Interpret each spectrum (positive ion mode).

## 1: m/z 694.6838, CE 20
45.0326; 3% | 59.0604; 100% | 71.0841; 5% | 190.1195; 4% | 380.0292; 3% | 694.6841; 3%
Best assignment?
Low-mass fragments fit 59.0604 C2H7N2+. Ranked ion formulas (unconfirmed): C43H88N3O3+ (score 0.29, explains 43%). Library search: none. Retention time: 742 s.

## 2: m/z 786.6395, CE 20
44.0507; 8% | 59.0610; 9% | 67.0545; 9% <C5H7+> | 233.2284; 9% | 321.3173; 5% | 367.3213; 27% <C23H43O3+> |
369.3382; 8% | 390.2799; 17% <C27H36NO+> | 392.2916; 38% <C20H43NO4P+> | 393.2963; 8% | 395.3517; 100% <C25H47O3+> | 396.3471; 13% <C24H46NO3+> |
397.3239; 10% | 397.3661; 15% <C25H49O3+> | 398.3671; 7% | 420.3234; 18% <C22H47NO4P+> | 423.3820; 9% <C27H51O3+> | 467.3772; 6% |
483.0862; 6% | 567.0609; 6% | 645.6157; 36% <C43H81O3+ loss of C2H8NO4P> | 786.6344; 44% <C45H89NO7P+ (precursor)>
What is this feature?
Tentatively the lipid PE O-40:2 (C45H88NO7P, [M+H]+). Retention time: 743 s.

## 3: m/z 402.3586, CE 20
59.0614; 7% | 76.9978; 5% | 97.0991; 4% | 283.2623; 100% <C18H35O2+ loss of C5H13NO2> | 344.3038; 3% | 402.3571; 13% <C23H48NO4+ (precursor)>
What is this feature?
Best ion formula, uncertain: C23H48NO4+. This scan alone may not settle the call. Retention time: 743 s.

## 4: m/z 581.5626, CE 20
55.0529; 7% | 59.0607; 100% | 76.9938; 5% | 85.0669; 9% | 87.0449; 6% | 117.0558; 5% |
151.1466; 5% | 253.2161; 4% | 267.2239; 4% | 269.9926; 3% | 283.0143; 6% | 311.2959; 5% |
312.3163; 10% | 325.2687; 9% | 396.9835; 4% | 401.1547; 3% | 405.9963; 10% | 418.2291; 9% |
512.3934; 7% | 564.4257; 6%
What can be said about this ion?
Low-mass fragments fit 59.0607 C2H7N2+. Ranked ion formulas (unconfirmed): C36H73N2O3+ (score 0.18, explains 26%). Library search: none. Retention time: 744 s.

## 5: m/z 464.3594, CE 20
57.0700; 14% <C4H9+> | 59.0610; 6% | 73.0258; 4% | 89.0617; 3% | 99.1163; 5% <C7H15+> | 104.9937; 6% |
105.0273; 4% | 171.1375; 100% <C10H19O2+> | 172.1413; 7% | 213.0102; 10% | 241.0011; 8%
What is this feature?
[M+NH4]+ of C24H46O7; best candidate, uncertain: Tetraethylene glycol di(2-ethylhexanoate), CCCCC(CC)C(=O)OCCOCCOCCOCCOC(=O)C(CC)CCCC. Retention time: 745 s.
Ranked candidates for C24H46O7 [M+NH4]+: Tetraethylene glycol di(2-ethylhexanoate), CCCCC(CC)C(=O)OCCOCCOCCOCCOC(=O)C(CC)CCCC, p=65%; 2-[2-[2-(2-octanoyloxyethoxy)ethoxy]ethoxy]ethyl octanoate, CCCCCCCC(=O)OCCOCCOCCOCCOC(=O)CCCCCCC, p=4%; CCCCCCCC(=O)OCCOCCOCCOCCOC(=O)C(CC)CCCC, p=3%; not listed, p=28%

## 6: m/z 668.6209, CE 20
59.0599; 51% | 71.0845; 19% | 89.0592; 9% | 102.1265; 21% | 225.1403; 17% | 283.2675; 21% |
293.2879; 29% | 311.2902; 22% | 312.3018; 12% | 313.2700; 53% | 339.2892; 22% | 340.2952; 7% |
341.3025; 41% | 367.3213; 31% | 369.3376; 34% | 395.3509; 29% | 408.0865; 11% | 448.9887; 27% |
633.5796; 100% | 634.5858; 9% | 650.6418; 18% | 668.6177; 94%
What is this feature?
Ion formula C41H82NO5+; adduct and structure open. Retention time: 747 s.

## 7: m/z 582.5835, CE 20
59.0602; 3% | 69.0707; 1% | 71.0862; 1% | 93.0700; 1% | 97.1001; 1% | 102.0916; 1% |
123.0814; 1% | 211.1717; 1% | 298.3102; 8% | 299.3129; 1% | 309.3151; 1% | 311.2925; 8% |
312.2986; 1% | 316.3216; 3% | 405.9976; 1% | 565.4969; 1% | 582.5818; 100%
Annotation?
Low-mass fragments fit 102.0916 C5H12NO+, 93.0700 C7H9+, 59.0602 C2H7N2+. No formula scored well. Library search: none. Retention time: 749 s.

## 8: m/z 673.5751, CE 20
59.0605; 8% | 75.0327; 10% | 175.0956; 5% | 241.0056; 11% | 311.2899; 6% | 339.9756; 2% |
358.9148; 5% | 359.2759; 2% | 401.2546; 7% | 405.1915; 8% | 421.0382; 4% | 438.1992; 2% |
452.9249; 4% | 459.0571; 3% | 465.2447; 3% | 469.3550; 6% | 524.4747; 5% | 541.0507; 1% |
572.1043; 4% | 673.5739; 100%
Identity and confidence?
Ion formula C41H78NaO5+; adduct and structure open. This ion alone may not settle the call. Retention time: 749 s.

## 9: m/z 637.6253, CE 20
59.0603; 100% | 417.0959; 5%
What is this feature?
Low-mass fragments fit 59.0603 C2H7N2+. Ranked ion formulas (unconfirmed): C40H81N2O3+ (score 0.64, explains 43%). The first would be C40H80N2O3 as [M+H]+. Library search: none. Retention time: 749 s.

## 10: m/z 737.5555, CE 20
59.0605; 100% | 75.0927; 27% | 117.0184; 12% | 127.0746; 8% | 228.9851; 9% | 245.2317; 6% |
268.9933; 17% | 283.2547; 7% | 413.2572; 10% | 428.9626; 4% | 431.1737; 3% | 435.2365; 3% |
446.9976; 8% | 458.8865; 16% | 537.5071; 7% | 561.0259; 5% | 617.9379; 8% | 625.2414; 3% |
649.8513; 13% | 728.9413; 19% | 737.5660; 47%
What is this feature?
Low-mass fragments fit 117.0184 C4H5O4+, 59.0605 C2H7N2+. No formula scored well. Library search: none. Retention time: 759 s.

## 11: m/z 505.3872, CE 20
59.0605; 100% <C2H7N2+> | 73.0643; 8% <C4H9O+> | 101.0579; 11% | 152.0968; 13% | 236.1093; 4% | 273.2048; 8% <C15H29O4+> |
359.9957; 3% | 385.1759; 25% | 386.1776; 10% | 393.1629; 4% | 408.1497; 5% | 429.0793; 13%
Identity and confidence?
Best ion formula, uncertain: C26H53N2O7+. This ion alone may not settle the call. Retention time: 760 s.

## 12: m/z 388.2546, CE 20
45.0331; 29% <C2H5O+> | 58.0647; 3% | 59.0610; 42% | 76.9963; 8% | 89.0599; 100% <C4H9O2+> | 89.9902; 3% |
91.0585; 5% | 129.0561; 12% | 133.0862; 21% <C6H13O3+> | 141.9487; 8% | 177.1127; 11% <C8H17O4+> | 221.1487; 21% |
296.3314; 10% | 371.2216; 7%
What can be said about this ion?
Best ion formula, uncertain: C16H38NO9+. The call may need more than this one scan. The spectrum may be mixed. Retention time: 764 s.
Ranked candidates for C16H34O9 [M+NH4]+: Octaethylene glycol, OCCOCCOCCOCCOCCOCCOCCOCCO, p=34%; not listed, p=66%

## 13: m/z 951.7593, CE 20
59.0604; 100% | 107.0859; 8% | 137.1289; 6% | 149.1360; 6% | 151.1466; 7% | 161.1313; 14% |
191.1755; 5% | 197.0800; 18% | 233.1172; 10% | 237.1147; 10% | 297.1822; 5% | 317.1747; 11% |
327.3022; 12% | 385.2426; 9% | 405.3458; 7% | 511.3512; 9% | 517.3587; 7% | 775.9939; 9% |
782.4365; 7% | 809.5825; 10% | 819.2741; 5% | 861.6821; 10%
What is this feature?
Low-mass fragments fit 107.0859 C8H11+, 59.0604 C2H7N2+. No formula scored well. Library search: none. Retention time: 773 s.

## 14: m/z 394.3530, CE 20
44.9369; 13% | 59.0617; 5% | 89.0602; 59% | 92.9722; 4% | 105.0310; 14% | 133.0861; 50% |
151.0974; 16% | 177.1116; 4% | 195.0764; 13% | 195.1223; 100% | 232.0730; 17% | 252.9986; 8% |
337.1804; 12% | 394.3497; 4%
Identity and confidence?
Low-mass fragments fit 151.0974 C7H11N4+, 133.0861 C6H13O3+, 89.0602 C4H9O2+. Possible markers: 133.0861 (polyethylene glycol unit), 89.0602 (polyethylene glycol unit). No formula scored well. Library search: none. Retention time: 776 s.

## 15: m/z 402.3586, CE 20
46.0671; 8% | 59.0602; 5% | 83.0687; 4% | 127.1115; 4% <C8H15O+> | 138.0996; 4% | 139.1097; 6% |
177.1137; 4% | 185.0818; 4% | 191.0264; 3% | 191.1802; 3% | 213.0491; 5% | 283.2621; 100% <C18H35O2+ loss of C5H13NO2> |
284.2679; 5% | 311.2962; 4% | 402.3587; 25% <C23H48NO4+ (precursor)>
Annotation?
Best ion formula, uncertain: C23H48NO4+. Retention time: 778 s.

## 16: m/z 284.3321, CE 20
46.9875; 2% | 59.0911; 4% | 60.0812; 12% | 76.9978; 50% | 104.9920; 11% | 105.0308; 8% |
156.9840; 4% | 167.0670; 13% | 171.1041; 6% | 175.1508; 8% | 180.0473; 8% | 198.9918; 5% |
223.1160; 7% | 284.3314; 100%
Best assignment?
Best ion formula, uncertain: C19H42N+. Retention time: 784 s.

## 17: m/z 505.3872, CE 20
42.0353; 10% | 59.0600; 100% <C2H7N2+> | 149.0980; 8% | 213.0095; 5% | 239.0187; 6% | 283.1612; 5% |
326.0177; 5%
What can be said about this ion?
Best ion formula, uncertain: C26H53N2O7+. This ion alone may not settle the call. Retention time: 785 s.

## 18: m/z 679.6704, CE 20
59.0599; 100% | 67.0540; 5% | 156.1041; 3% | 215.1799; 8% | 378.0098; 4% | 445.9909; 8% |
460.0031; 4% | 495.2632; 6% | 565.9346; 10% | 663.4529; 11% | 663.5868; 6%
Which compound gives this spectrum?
Low-mass fragments fit 67.0540 C5H7+, 59.0599 C2H7N2+. Ranked ion formulas (unconfirmed): C43H87N2O3+ (score 0.12, explains 38%). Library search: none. Retention time: 790 s.

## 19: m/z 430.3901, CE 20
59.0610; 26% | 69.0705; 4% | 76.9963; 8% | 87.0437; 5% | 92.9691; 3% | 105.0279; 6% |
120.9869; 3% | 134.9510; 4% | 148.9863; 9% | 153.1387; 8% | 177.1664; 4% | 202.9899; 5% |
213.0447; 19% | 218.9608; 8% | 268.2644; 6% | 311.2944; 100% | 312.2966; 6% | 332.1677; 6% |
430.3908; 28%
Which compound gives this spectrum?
Low-mass fragments fit 153.1387 C9H17N2+. Ranked ion formulas (unconfirmed): C25H52NO4+ (score 0.10, explains 21%). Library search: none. Retention time: 791 s.

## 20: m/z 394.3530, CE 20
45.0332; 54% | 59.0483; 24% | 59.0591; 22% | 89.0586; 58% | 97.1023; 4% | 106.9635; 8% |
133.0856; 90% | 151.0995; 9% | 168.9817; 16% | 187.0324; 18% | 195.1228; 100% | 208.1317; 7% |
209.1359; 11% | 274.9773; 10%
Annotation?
Low-mass fragments fit 133.0856 C6H13O3+, 45.0332 C2H5O+. Possible markers: 133.0856 (polyethylene glycol unit). No formula scored well. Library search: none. Retention time: 811 s.

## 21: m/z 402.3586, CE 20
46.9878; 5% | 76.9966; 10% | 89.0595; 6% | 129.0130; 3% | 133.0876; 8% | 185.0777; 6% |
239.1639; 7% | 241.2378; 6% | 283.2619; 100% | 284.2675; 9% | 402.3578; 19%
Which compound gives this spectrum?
Low-mass fragments fit 89.0595 C4H9O2+. Ranked ion formulas (unconfirmed): C23H48NO4+ (score 0.53, explains 36%). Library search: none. Retention time: 819 s.

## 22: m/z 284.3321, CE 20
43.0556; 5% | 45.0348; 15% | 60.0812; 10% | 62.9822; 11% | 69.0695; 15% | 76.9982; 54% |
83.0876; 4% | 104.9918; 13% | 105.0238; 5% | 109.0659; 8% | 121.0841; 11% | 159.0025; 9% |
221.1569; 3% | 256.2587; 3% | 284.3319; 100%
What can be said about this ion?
Best ion formula, uncertain: C19H42N+. This scan alone may not settle the call. Retention time: 826 s.

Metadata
Species named by the depositors: Mesocricetus auratus
MS platform: Agilent 6545 QTOF
Run details: material: Brain; chromatography: Reversed phase; Agilent InfinityLab Poroshell 120 EC-C18 (100 x 3mm,2.7um)
Study: Advanced Lipidomics Using UHPLC-ESI-QTOF-MS/MS Reveals Novel Lipids in Hibernating Syrian Hamsters
